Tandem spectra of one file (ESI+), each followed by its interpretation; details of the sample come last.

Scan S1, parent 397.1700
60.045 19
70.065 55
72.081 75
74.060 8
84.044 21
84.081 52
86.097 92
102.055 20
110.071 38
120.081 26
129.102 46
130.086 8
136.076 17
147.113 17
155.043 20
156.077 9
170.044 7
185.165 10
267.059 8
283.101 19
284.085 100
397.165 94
Small ions: 156.077 C6H10N3O2+, 147.113 C6H15N2O2+, 136.076 C8H10NO+, 130.086 C6H12NO2+, 120.081 C8H10N+, 110.071 C5H8N3+, 102.055 C4H8NO2+, 86.097 C5H12N+, 84.081 C5H10N+, 84.044 C4H6NO+, 74.060 C3H8NO+, 72.081 C4H10N+, 70.065 C4H8N+, 60.045 C2H6NO+. Commonly read as 136.076 (tyrosine immonium), 120.081 (phenylalanine immonium), 110.071 (histidine immonium), though other structures fit. Eluted at 41 s.

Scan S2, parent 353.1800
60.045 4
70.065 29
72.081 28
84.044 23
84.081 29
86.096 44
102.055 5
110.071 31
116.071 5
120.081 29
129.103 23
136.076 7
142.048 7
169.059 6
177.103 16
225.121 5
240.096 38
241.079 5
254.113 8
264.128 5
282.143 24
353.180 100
Small ions: 136.076 C8H10NO+, 120.081 C8H10N+, 116.071 C5H10NO2+, 110.071 C5H8N3+, 102.055 C4H8NO2+, 86.096 C5H12N+, 84.081 C5H10N+, 84.044 C4H6NO+, 72.081 C4H10N+, 70.065 C4H8N+, 60.045 C2H6NO+. Commonly read as 136.076 (tyrosine immonium), 120.081 (phenylalanine immonium), 110.071 (histidine immonium), though other structures fit. Eluted at 41 s.

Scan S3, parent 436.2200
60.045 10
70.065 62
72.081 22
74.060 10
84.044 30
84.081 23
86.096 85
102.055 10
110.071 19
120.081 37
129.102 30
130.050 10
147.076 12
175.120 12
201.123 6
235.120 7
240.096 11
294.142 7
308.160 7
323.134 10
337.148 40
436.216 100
Small ions: 147.076 C5H11N2O3+, 130.050 C5H8NO3+, 120.081 C8H10N+, 110.071 C5H8N3+, 102.055 C4H8NO2+, 86.096 C5H12N+, 84.081 C5H10N+, 84.044 C4H6NO+, 74.060 C3H8NO+, 72.081 C4H10N+, 70.065 C4H8N+, 60.045 C2H6NO+. Commonly read as 120.081 (phenylalanine immonium), 110.071 (histidine immonium), 86.096 (leucine or isoleucine immonium), though other structures fit. Eluted at 41 s.

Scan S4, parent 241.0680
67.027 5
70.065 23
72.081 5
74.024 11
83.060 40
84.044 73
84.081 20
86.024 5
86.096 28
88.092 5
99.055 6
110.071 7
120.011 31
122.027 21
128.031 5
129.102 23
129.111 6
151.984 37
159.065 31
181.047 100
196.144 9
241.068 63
Mass differences fit C2H4O2 to 181.047. Small ions: 159.065 C7H11O4+, 110.071 C5H8N3+, 99.055 C4H7N2O+, 86.024 C3H4NO2+, 84.044 C4H6NO+, 83.060 C4H7N2+, 74.024 C2H4NO2+, 70.065 C4H8N+. Commonly read as 84.044 (glutamate or glutamine fragment), 70.065 (proline immonium), though other structures fit. Eluted at 42 s.

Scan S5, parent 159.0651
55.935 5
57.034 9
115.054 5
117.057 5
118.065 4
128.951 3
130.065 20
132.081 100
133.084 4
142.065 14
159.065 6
Ion formula probably C7H11O4+. This scan alone may not settle the call. Eluted at 43 s.

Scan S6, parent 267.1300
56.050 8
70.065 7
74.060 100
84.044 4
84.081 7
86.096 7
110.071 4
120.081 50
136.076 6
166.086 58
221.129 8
Small ions: 86.096 C5H12N+, 84.081 C5H10N+, 74.060 C3H8NO+, 70.065 C4H8N+, 56.050 C3H6N+. Eluted at 43 s.

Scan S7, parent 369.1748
60.045 8 C2H6NO+
70.065 94 C4H8N+
72.081 21 C4H10N+
74.061 6 C3H8NO+
84.045 10 C4H6NO+
84.081 21 C5H10N+
86.097 29 C5H12N+
110.071 51 C5H8N3+
120.081 10 C8H10N+
127.087 54 C6H11N2O+
129.103 21
136.076 18 C8H10NO+
155.082 41 C7H11N2O2+
156.077 7 C6H10N3O2+
195.114 6
209.141 9
215.140 21
237.136 6
256.090 52 C8H15N3NaO5+
257.075 10 C8H14N2NaO6+
351.165 7 C14H24N4NaO5+ (loss of H2O)
369.176 100 precursor
Likely formula C14H26N4O6 ([M+Na]+, ion C14H26N4NaO6+). This ion alone may not settle the call. Eluted at 44 s.

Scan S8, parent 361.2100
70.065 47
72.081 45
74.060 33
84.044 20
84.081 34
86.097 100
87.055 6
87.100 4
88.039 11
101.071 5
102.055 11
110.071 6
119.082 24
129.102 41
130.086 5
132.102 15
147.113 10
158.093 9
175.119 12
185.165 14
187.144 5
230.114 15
Small ions: 158.093 C6H12N3O2+, 147.113 C6H15N2O2+, 132.102 C6H14NO2+, 130.086 C6H12NO2+, 119.082 C4H11N2O2+, 110.071 C5H8N3+, 102.055 C4H8NO2+, 101.071 C4H9N2O+, 88.039 C3H6NO2+, 87.055 C3H7N2O+, 86.097 C5H12N+, 84.081 C5H10N+, 84.044 C4H6NO+, 74.060 C3H8NO+, 72.081 C4H10N+, 70.065 C4H8N+. Commonly read as 86.097 (leucine or isoleucine immonium), 84.081 (lysine or pipecolate immonium), 84.044 (glutamate or glutamine fragment), though other structures fit. Eluted at 44 s.

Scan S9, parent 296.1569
69.070 6 C5H9+
70.065 6 C4H8N+
72.081 5 C4H10N+
84.044 5 C4H6NO+
84.081 7 C5H10N+
86.096 100 C5H12N+
87.100 9
104.107 4 C5H14NO+
110.072 4
120.081 15 C8H10N+
129.102 5
136.075 6 C8H10NO+
182.081 6 C9H12NO3+
183.074 14 C6H12N2NaO3+
197.090 23 C7H14N2NaO3+ (loss of C5H9NO)
296.158 57 precursor
Ion formula probably C12H23N3NaO4+. This ion alone may not settle the call. Eluted at 45 s.

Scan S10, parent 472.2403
56.050 4
70.065 100 C4H8N+
72.081 9 C4H10N+
84.081 36 C5H10N+
86.097 55 C5H12N+
110.071 8 C5H8N3+
116.071 6 C5H10NO2+
129.102 24
147.077 5 C5H11N2O3+
147.112 7 C6H15N2O2+
155.082 25 C7H11N2O2+
184.198 5
185.092 7 C8H13N2O3+
215.139 10 C10H19N2O3+
229.155 5 C11H21N2O3+
244.130 11
244.165 17 C11H22N3O3+
248.871 5
268.165 8 C13H22N3O3+
351.758 5
Likely formula C20H33N5O8 ([M+H]+, ion C20H34N5O8+). Likely class: Polypeptides. Eluted at 45 s.

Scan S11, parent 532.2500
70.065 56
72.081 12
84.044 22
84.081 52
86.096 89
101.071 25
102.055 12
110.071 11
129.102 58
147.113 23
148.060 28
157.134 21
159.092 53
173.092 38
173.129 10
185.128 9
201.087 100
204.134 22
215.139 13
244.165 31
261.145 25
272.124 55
Tentative formulas, best first: C23H38N3O11+ 0.12. Small ions: 173.129 C8H17N2O2+, 173.092 C7H13N2O3+, 159.092 C10H11N2+, 157.134 C8H17N2O+, 147.113 C6H15N2O2+, 110.071 C5H8N3+, 102.055 C4H8NO2+, 101.071 C4H9N2O+, 86.096 C5H12N+, 84.081 C5H10N+, 84.044 C4H6NO+, 72.081 C4H10N+, 70.065 C4H8N+. Commonly read as 159.092 (tryptophan immonium), 86.096 (leucine or isoleucine immonium), 84.081 (lysine or pipecolate immonium), though other structures fit. Eluted at 46 s.

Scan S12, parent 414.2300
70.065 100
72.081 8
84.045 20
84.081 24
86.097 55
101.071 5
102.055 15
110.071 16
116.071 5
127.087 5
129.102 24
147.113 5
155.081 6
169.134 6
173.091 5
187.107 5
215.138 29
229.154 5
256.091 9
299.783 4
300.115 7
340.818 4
Small ions: 173.091 C7H13N2O3+, 169.134 C9H17N2O+, 155.081 C7H11N2O2+, 127.087 C6H11N2O+, 116.071 C5H10NO2+, 110.071 C5H8N3+, 102.055 C4H8NO2+, 86.097 C5H12N+, 84.081 C5H10N+, 84.045 C4H6NO+, 72.081 C4H10N+, 70.065 C4H8N+. Commonly read as 110.071 (histidine immonium), 86.097 (leucine or isoleucine immonium), 84.081 (lysine or pipecolate immonium), though other structures fit. Eluted at 46 s.

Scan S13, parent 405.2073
70.066 61 C4H8N+
72.081 50 C4H10N+
74.060 28 C3H8NO+
84.045 27 C4H6NO+
84.081 42 C5H10N+
86.096 100 C5H12N+
102.055 28 C4H8NO2+
110.071 13 C5H8N3+
116.071 9 C5H10NO2+
129.102 34
131.082 8 C5H11N2O2+
132.102 13 C6H14NO2+
141.066 9 C6H9N2O2+
159.113 24 C7H15N2O2+
173.129 9 C8H17N2O2+
175.119 40 C6H15N4O2+
187.144 9 C9H19N2O2+
201.124 14 C9H17N2O3+
203.103 10
217.081 8 C8H13N2O5+
247.129 8 C10H19N2O5+
405.209 86 precursor
Likely formula C15H28N6O7 ([M+H]+, ion C15H29N6O7+). This scan alone may not settle the call. Eluted at 47 s.
Ranked candidates for C15H28N6O7 [M+H]+: Thr-Glu-Arg, CC(O)C(N)C(=O)NC(CCC(=O)O)C(=O)NC(CCCN=C(N)N)C(=O)O (0.36); not listed (0.64)

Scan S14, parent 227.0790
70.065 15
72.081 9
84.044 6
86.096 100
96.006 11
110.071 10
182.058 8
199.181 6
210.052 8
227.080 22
Ion formula C11H12N2NaO2+; adduct and structure open. Eluted at 49 s.

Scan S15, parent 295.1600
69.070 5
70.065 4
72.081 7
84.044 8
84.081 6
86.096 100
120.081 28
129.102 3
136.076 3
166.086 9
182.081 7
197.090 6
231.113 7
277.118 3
Small ions: 120.081 C8H10N+, 86.096 C5H12N+, 84.081 C5H10N+, 84.044 C4H6NO+, 72.081 C4H10N+. Commonly read as 120.081 (phenylalanine immonium), 86.096 (leucine or isoleucine immonium), though other structures fit. Eluted at 49 s.

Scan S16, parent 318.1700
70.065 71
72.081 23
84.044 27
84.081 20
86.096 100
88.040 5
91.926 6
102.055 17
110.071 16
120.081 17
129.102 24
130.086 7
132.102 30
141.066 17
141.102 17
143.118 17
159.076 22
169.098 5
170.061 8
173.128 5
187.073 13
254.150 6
Tentative formulas, best first: C18H24NO4+ 0.46. Small ions: 143.118 C7H15N2O+, 141.102 C7H13N2O+, 141.066 C6H9N2O2+, 132.102 C6H14NO2+, 130.086 C6H12NO2+, 120.081 C8H10N+, 110.071 C5H8N3+, 102.055 C4H8NO2+, 88.040 C3H6NO2+, 86.096 C5H12N+, 84.081 C5H10N+, 84.044 C4H6NO+, 72.081 C4H10N+, 70.065 C4H8N+. Commonly read as 120.081 (phenylalanine immonium), 110.071 (histidine immonium), 86.096 (leucine or isoleucine immonium), though other structures fit. Eluted at 51 s.

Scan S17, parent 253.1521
60.045 11 C2H6NO+
61.088 2
64.039 1 CH6NO2+
70.065 6 C4H8N+
86.096 3 C5H12N+
110.071 4
120.081 22 C8H10N+
136.076 2 C8H10NO+
140.068 15 C5H11NNaO2+
150.185 2
154.084 23 C6H13NNaO2+ (loss of C5H9NO)
156.077 4
166.086 21 C9H12NO2+ (loss of C2H10NNaO)
207.114 7
253.152 100 precursor
Likely formula C11H22N2O3 ([M+Na]+, ion C11H22N2NaO3+). Likely class: Carboxylic acids and derivatives. Eluted at 52 s.

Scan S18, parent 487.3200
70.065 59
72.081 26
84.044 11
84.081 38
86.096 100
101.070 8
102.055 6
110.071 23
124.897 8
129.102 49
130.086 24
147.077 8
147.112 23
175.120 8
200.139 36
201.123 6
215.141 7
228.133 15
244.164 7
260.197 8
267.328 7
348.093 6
Small ions: 147.112 C6H15N2O2+, 147.077 C5H11N2O3+, 130.086 C6H12NO2+, 110.071 C5H8N3+, 102.055 C4H8NO2+, 101.070 C4H9N2O+, 86.096 C5H12N+, 84.081 C5H10N+, 84.044 C4H6NO+, 72.081 C4H10N+, 70.065 C4H8N+. Commonly read as 110.071 (histidine immonium), 86.096 (leucine or isoleucine immonium), 84.081 (lysine or pipecolate immonium), though other structures fit. Eluted at 52 s.

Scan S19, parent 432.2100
70.065 46 C4H8N+
72.081 48 C4H10N+
74.060 18 C3H8NO+
84.045 16 C4H6NO+
84.081 27 C5H10N+
86.097 100 C5H12N+
87.055 7 C3H7N2O+
87.100 9
88.039 15 C3H6NO2+
101.071 8 C4H9N2O+
102.055 10 C4H8NO2+
110.071 31 C5H8N3+
129.102 28
132.102 23 C6H14NO2+
133.061 15 C4H9N2O3+
141.066 9 C6H9N2O2+
147.076 7 C5H11N2O3+
172.072 7 C6H10N3O3+
187.108 8 C8H15N2O3+
201.123 7 C9H17N2O3+
229.119 7 C10H17N2O4+
243.133 8 C11H19N2O4+
Ion formula probably C17H30N5O8+. This scan alone may not settle the call. Eluted at 53 s.

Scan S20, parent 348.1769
60.045 11 C2H6NO+
70.065 35 C4H8N+
72.081 25 C4H10N+
74.060 40 C3H8NO+
84.045 25 C4H6NO+
84.081 52 C5H10N+
86.097 100 C5H12N+
102.055 31 C4H8NO2+
110.071 12 C5H8N3+
126.055 11 C6H8NO2+
129.066 31 C5H9N2O2+
129.102 39
130.086 31 C6H12NO2+
132.102 31 C6H14NO2+
136.076 47 C8H10NO+
147.113 34 C6H15N2O2+
154.050 11 C7H8NO3+
171.076 46 C7H11N2O3+
173.093 10 C7H13N2O3+
173.129 11 C8H17N2O2+
189.087 54 C7H13N2O4+
217.082 68 C8H13N2O5+
Likely formula C14H25N3O7 ([M+H]+, ion C14H26N3O7+). This scan alone may not settle the call. Eluted at 54 s.
Ranked candidates for C14H25N3O7 [M+H]+: Thr-Asp-Ile, CCC(C)C(NC(=O)C(CC(=O)O)NC(=O)C(N)C(C)O)C(=O)O (0.21); Thr-Asp-Leu, CC(C)CC(NC(=O)C(CC(=O)O)NC(=O)C(N)C(C)O)C(=O)O (0.07); not listed (0.72)

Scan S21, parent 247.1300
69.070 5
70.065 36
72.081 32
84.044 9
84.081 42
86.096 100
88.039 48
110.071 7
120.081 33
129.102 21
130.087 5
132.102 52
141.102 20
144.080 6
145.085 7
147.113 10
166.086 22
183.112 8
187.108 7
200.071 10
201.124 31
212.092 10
Small ions: 147.113 C6H15N2O2+, 141.102 C7H13N2O+, 132.102 C6H14NO2+, 130.087 C6H12NO2+, 110.071 C5H8N3+, 88.039 C3H6NO2+, 86.096 C5H12N+, 84.081 C5H10N+, 84.044 C4H6NO+, 72.081 C4H10N+, 70.065 C4H8N+, 69.070 C5H9+. Commonly read as 86.096 (leucine or isoleucine immonium), 84.081 (lysine or pipecolate immonium), 70.065 (proline immonium), though other structures fit. Eluted at 54 s.

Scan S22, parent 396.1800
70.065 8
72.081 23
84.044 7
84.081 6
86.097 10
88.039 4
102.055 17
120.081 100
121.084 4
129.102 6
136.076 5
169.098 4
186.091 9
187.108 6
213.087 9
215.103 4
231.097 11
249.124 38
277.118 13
Tentative formulas, best first: C15H30N3O7S+ 0.14. Small ions: 120.081 C8H10N+, 102.055 C4H8NO2+, 86.097 C5H12N+, 84.081 C5H10N+, 84.044 C4H6NO+, 72.081 C4H10N+, 70.065 C4H8N+. Commonly read as 120.081 (phenylalanine immonium), though other structures fit. Eluted at 55 s.

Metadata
Organism: Mus musculus
MS platform: Q Exactive
Sample: method: reverse phase C18, positive ESI, Q Exactive; material: jejunum; extract: methanol-water (1:1)
Study: ABX 3D Mouse Plates 1-16
Keywords: 3DMouse
